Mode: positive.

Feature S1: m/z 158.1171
['55.9401' '12'; '56.0494' '9' C3H6N+ (C5H10O2 lost); '56.9705' '15'; '57.0629' '9'; '57.0738' '12'; '60.9901' '15'; '69.0693' '43' C5H9+ (C3H7NO2 lost); '70.0635' '15'; '72.9872' '31'; '86.0977' '100' C5H12N+ (C3H4O2 lost); '98.9732' '8'; '142.0628' '9'; '143.0687' '23'; '156.0858' '14']
Interpretation: Ion formula probably C8H16NO2+. The call may need more than this one scan. Confidence 0.67. RT = 7.5 min

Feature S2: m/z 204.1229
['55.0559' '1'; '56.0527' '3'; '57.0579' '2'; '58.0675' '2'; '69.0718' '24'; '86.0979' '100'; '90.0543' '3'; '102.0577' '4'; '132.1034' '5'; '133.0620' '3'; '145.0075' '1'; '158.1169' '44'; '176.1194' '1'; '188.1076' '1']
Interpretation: Ion formula probably C9H18NO4+. The call may need more than this one scan. RT = 7.5 min

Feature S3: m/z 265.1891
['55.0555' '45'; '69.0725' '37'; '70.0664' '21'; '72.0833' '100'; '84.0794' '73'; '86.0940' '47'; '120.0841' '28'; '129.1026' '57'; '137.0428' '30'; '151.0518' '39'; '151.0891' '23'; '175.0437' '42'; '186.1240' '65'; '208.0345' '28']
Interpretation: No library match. No confident formula. Low-mass fragments fit 70.0664 C4H8N+, 55.0555 C4H7+. Commonly read as 70.0664 (proline immonium), though other structures fit. RT = 7.5 min

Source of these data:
Source given for the study: vinegar
MS platform: Agilent 5977B,  TripleTOF5600
Run details: material: commercial vinegar
Data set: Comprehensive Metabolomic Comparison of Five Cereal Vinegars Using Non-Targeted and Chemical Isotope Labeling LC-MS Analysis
